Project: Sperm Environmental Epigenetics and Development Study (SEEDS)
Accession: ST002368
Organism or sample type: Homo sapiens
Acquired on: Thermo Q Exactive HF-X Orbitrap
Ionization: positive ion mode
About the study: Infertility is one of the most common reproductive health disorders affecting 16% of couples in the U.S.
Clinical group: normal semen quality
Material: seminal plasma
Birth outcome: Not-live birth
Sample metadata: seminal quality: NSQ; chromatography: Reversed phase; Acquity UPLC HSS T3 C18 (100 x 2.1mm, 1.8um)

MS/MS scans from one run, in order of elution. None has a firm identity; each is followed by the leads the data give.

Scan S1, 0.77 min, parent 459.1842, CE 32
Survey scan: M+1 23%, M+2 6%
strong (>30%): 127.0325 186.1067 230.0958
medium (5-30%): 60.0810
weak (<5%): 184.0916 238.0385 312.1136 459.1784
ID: Best ion formula, uncertain: C18H31N6O4S2+. (p = 0.57).
Peak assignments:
  m/z 60.0810 C3H10N+
  m/z 127.0325 C5H7N2S+
  m/z 186.1067 C8H16N3S+

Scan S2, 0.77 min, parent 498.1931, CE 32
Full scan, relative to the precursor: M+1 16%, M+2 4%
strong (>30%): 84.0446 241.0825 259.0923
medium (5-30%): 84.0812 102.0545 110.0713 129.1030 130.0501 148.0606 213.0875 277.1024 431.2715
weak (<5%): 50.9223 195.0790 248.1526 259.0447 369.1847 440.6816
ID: Ion C17H29N7NaO9+, likely [M+Na]+ of C17H29N7O9; structure open. Class: Polypeptides. Another ion of the same compound would help confirm this. (p = 0.84).
Peak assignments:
  m/z 84.0446 C4H6NO+
  m/z 84.0812 C5H10N+
  m/z 102.0545 C4H8NO2+
  m/z 110.0713 C5H8N3+
  m/z 129.1030 C6H13N2O+
  m/z 130.0501 C5H8NO3+
  m/z 148.0606 C5H10NO4+
  m/z 369.1847 C13H26N6NaO5+

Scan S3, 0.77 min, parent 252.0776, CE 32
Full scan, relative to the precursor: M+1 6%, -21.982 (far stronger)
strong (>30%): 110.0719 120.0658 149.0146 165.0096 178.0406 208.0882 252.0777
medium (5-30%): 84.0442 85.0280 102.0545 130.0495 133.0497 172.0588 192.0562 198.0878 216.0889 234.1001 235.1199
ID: Likely Ergothioneine, C[N+](C)(C)C(Cc1cnc([S-])[nH]1)C(=O)O (C9H15N3O2S, [M+Na]+). Class: Carboxylic acids and derivatives. Another ion of the same compound would help confirm this. (p = 0.72).
Peak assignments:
  m/z 84.0442 C4H6NO+
  m/z 85.0280 C4H5O2+
  m/z 102.0545 C4H8NO2+
  m/z 110.0719 C5H8N3+ histidine immonium
  m/z 130.0495 C6H7N2Na+•
  m/z 149.0146 C5H6N2NaS+
  m/z 165.0096 C5H6N2NaOS+
  m/z 178.0406 C6H9N3NaS+
  m/z 192.0562 C7H11N3NaS+
  m/z 208.0882 C8H15N3NaS+
  m/z 252.0777 C9H15N3NaO2S+ precursor

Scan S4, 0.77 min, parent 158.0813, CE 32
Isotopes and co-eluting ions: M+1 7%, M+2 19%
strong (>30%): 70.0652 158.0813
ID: Ion C7H12NO3+, likely [M+H]+ of C7H11NO3; structure open. Class: Carboxylic acids and derivatives. (p = 0.71).
Ranked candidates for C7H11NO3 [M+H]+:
  N-acetylproline, CC(=O)N1CCCC1C(=O)O 15%
  none of these 85%
Peak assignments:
  m/z 70.0652 C4H8N+
  m/z 158.0813 C7H12NO3+ precursor

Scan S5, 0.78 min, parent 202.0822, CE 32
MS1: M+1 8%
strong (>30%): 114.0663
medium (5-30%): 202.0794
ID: The ion is C7H12N3O4+. This scan alone may not settle the call. (p = 0.98).
Peak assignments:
  m/z 114.0663 C4H8N3O+

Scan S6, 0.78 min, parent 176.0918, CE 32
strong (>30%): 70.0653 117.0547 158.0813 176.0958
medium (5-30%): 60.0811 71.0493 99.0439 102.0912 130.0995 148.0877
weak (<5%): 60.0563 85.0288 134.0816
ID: Ion C7H14NO4+, likely [M+H]+ of C7H13NO4; structure open. (p = 0.86) The spectrum may be mixed.
Peak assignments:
  m/z 60.0811 C3H10N+
  m/z 70.0653 C4H8N+
  m/z 71.0493 C4H7O+
  m/z 99.0439 C5H7O2+
  m/z 102.0912 C5H12NO+
  m/z 117.0547 C5H9O3+
  m/z 134.0816 C5H12NO3+
  m/z 158.0813 C7H12NO3+

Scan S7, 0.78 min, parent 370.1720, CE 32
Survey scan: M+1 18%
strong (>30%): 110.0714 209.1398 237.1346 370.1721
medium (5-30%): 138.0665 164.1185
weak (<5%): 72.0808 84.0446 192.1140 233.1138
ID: Tentatively CC(C)C(NC(=O)C(N)Cc1cnc[nH]1)C(=O)NC(CC(=O)O)C(=O)O or a related isomer (C15H23N5O6, [M+H]+). Class: Polypeptides. (p = 0.53).
Ranked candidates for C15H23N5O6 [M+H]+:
  CC(C)C(NC(=O)C(N)Cc1cnc[nH]1)C(=O)NC(CC(=O)O)C(=O)O 53%
  none of these 47%
Peak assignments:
  m/z 72.0808 C4H10N+
  m/z 110.0714 C5H8N3+
  m/z 138.0665 C6H8N3O+
  m/z 164.1185 C9H14N3+
  m/z 209.1398 C10H17N4O+
  m/z 233.1138 C9H17N2O5+
  m/z 237.1346 C11H17N4O2+
  m/z 370.1721 C15H24N5O6+ precursor

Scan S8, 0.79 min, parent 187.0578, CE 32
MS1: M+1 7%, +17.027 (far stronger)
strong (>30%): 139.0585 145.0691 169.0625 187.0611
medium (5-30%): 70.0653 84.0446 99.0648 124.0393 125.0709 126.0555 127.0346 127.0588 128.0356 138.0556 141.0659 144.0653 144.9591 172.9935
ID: Fragments with one fitting formula: 141.0659 C6H9N2O2+, 84.0446 C4H6NO+. Possible markers: 84.0446 (glutamate or glutamine fragment).

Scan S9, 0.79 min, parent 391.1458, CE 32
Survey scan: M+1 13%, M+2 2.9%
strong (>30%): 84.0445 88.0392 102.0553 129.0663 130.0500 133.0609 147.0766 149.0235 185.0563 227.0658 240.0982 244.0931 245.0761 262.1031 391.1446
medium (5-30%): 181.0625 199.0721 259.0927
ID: Tentatively Asp-Glu-Gln, NC(=O)CCC(NC(=O)C(CCC(=O)O)NC(=O)C(N)CC(=O)O)C(=O)O or a related isomer (C14H22N4O9, [M+H]+). (p = 0.51).
Peak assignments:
  m/z 84.0445 C4H6NO+
  m/z 88.0392 C3H6NO2+
  m/z 102.0553 C4H8NO2+
  m/z 129.0663 C5H9N2O2+
  m/z 130.0500 C5H8NO3+
  m/z 133.0609 C4H9N2O3+
  m/z 147.0766 C5H11N2O3+
  m/z 149.0235 C8H5O3+
  m/z 185.0563 C7H9N2O4+
  m/z 199.0721 C8H11N2O4+
  m/z 227.0658 C9H11N2O5+
  m/z 240.0982 C10H14N3O4+
  m/z 244.0931 C9H14N3O5+
  m/z 245.0761 C9H13N2O6+
  m/z 259.0927 C10H15N2O6+
  m/z 262.1031 C9H16N3O6+
  m/z 391.1446 C14H23N4O9+ precursor

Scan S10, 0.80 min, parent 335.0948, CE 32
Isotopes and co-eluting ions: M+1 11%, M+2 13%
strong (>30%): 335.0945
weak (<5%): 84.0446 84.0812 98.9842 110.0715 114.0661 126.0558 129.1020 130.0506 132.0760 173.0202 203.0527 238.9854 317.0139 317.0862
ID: Mass differences fit C5H8O4 to 203.0527. Fragments with one fitting formula: 129.1020 C6H13N2O+, 114.0661 C4H8N3O+, 110.0715 C5H8N3+, 84.0812 C5H10N+, 84.0446 C4H6NO+. Possible markers: 110.0715 (histidine immonium), 84.0812 (lysine or pipecolate immonium), 84.0446 (glutamate or glutamine fragment). Tentative formulas, best first: C9H15N6O8+, score 0.34.

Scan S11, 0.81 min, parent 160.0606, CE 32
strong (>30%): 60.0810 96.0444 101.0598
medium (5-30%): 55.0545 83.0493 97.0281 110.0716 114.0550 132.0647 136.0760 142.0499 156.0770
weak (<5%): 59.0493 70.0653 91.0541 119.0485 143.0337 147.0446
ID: Best ion formula, uncertain: C6H10NO4+. (p = 0.85) The spectrum may be mixed.
Peak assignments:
  m/z 55.0545 C4H7+
  m/z 60.0810 C3H10N+
  m/z 83.0493 C5H7O+
  m/z 96.0444 C5H6NO+
  m/z 97.0281 C5H5O2+
  m/z 101.0598 C5H9O2+
  m/z 114.0550 C5H8NO2+
  m/z 132.0647 C5H10NO3+
  m/z 142.0499 C6H8NO3+
  m/z 143.0337 C6H7O4+

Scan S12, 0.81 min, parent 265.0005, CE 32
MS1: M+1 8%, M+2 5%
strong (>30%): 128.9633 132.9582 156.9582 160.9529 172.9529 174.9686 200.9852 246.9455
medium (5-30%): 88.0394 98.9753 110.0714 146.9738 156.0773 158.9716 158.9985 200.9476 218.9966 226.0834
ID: Likely inorganic or metal-containing ion. (p = 0.80)

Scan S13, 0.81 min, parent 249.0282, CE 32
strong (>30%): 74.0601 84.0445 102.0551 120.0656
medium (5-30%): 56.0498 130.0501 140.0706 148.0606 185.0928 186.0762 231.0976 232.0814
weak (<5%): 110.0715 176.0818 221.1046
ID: Fragments with one fitting formula: 148.0606 C5H10NO4+, 140.0706 C7H10NO2+, 130.0501 C5H8NO3+, 102.0551 C4H8NO2+, 84.0445 C4H6NO+, 74.0601 C3H8NO+, 56.0498 C3H6N+. Possible markers: 84.0445 (glutamate or glutamine fragment). The spectrum may be mixed.

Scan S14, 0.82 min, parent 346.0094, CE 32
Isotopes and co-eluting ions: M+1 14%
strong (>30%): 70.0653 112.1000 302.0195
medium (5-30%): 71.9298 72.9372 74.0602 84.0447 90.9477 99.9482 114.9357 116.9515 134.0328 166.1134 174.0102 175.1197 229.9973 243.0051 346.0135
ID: Probably not a sample metabolite as such: iron adduct ion, FeC10H14N2O8+. (p = 0.72)

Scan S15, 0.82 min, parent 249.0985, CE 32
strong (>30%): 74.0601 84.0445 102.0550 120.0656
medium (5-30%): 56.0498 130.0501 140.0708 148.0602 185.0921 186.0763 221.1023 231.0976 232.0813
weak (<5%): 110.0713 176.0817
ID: Best ion formula, uncertain: C11H13N4O3+. The call may need more than this one scan. The spectrum may be mixed.

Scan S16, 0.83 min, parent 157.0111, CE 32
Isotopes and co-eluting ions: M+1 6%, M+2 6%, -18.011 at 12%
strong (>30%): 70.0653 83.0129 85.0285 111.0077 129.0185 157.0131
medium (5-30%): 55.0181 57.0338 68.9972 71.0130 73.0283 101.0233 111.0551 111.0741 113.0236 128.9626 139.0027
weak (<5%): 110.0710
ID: Fragments with one fitting formula: 101.0233 C4H5O3+, 85.0285 C4H5O2+, 73.0283 C3H5O2+, 71.0130 C3H3O2+, 57.0338 C3H5O+, 55.0181 C3H3O+.

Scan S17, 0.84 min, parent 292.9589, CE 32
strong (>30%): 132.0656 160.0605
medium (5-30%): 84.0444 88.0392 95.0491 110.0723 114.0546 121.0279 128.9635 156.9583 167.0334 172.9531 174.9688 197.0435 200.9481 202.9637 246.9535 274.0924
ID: Fragments with one fitting formula: 88.0392 C3H6NO2+, 84.0444 C4H6NO+. The spectrum may be mixed.

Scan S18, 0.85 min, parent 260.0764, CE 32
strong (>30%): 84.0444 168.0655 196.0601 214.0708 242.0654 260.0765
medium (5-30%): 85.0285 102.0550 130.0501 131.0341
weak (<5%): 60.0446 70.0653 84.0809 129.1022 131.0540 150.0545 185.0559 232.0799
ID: Ion C10H14NO7+, likely [M+H]+ of C10H13NO7; structure open. Class: Carboxylic acids and derivatives. (p = 0.85) The spectrum may be mixed.
Ranked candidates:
  O=C(O)CCC(C(=O)O)N1C(=O)CCC1C(=O)O as [M+H]+ (in silico) 13%
  2-(1,3-dicarboxypropylamino)pentanedioic acid, O=C(O)CCC(NC(CCC(=O)O)C(=O)O)C(=O)O as [M+H-H2O]+ 5%
  none of these 82%
Peak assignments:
  m/z 84.0444 C4H6NO+
  m/z 84.0809 C5H10N+
  m/z 85.0285 C4H5O2+
  m/z 102.0550 C4H8NO2+
  m/z 130.0501 C5H8NO3+
  m/z 131.0341 C5H7O4+
  m/z 150.0545 C8H8NO2+
  m/z 168.0655 C8H10NO3+
  m/z 196.0601 C9H10NO4+
  m/z 214.0708 C9H12NO5+
  m/z 242.0654 C10H12NO6+
  m/z 260.0765 C10H14NO7+ precursor

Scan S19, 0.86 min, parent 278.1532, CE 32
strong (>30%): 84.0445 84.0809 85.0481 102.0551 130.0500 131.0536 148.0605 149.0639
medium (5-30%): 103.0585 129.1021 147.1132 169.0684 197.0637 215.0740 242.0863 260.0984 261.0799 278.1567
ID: Fragments with one fitting formula: 147.1132 C6H15N2O2+, 130.0500 C5H8NO3+, 129.1021 C6H13N2O+, 102.0551 C4H8NO2+, 84.0809 C5H10N+, 84.0445 C4H6NO+. Possible markers: 84.0809 (lysine or pipecolate immonium), 84.0445 (glutamate or glutamine fragment). The spectrum may be mixed.

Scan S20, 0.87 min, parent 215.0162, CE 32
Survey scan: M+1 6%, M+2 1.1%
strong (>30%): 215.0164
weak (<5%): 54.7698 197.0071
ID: The ion is C6H8NaO7+. This scan alone may not settle the call.

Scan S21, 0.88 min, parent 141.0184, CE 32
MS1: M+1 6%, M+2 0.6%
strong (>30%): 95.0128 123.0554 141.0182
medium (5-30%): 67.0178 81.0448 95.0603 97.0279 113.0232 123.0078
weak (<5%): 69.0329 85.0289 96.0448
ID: The ion is C6H5O4+. Possibly formed in the source.

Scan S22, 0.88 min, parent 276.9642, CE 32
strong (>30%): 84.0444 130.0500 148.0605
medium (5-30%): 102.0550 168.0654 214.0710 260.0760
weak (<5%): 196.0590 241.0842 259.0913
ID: No annotation. The spectrum may be mixed.

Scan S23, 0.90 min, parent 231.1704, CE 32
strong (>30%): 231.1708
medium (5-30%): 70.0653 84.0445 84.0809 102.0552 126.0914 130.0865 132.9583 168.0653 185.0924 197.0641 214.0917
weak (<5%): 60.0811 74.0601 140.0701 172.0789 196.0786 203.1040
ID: Best ion formula, uncertain: C11H23N2O3+. (p = 0.57) The spectrum may be mixed.
Peak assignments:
  m/z 60.0811 C3H10N+
  m/z 70.0653 C4H8N+
  m/z 74.0601 C3H8NO+
  m/z 84.0445 C4H6NO+
  m/z 84.0809 C5H10N+
  m/z 102.0552 C4H8NO2+
  m/z 126.0914 C7H12NO+
  m/z 130.0865 C6H12NO2+
  m/z 231.1708 C11H23N2O3+ precursor

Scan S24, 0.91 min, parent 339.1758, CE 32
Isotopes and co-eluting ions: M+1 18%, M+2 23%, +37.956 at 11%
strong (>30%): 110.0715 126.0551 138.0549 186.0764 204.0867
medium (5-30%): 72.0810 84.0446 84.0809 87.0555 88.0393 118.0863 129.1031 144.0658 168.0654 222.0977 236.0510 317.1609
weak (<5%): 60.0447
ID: Fragments with one fitting formula: 144.0658 C6H10NO3+, 138.0549 C7H8NO2+, 126.0551 C6H8NO2+, 118.0863 C5H12NO2+, 110.0715 C5H8N3+, 88.0393 C3H6NO2+, 87.0555 C3H7N2O+, 84.0809 C5H10N+, 84.0446 C4H6NO+, 72.0810 C4H10N+. Possible markers: 110.0715 (histidine immonium), 84.0809 (lysine or pipecolate immonium), 84.0446 (glutamate or glutamine fragment).

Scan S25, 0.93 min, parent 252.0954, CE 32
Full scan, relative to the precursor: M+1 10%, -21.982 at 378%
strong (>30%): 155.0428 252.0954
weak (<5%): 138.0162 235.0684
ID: [M+Na]+ of C9H15N3O4; probably prolylasparagine, NC(=O)CC(NC(=O)C1CCCN1)C(=O)O or a near isomer. (p = 0.75).
Ranked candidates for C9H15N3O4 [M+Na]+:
  prolylasparagine, NC(=O)CC(NC(=O)C1CCCN1)C(=O)O 75%
  none of these 25%
Peak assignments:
  m/z 138.0162 C4H5NNaO3+
  m/z 155.0428 C4H8N2NaO3+
  m/z 252.0954 C9H15N3NaO4+ precursor
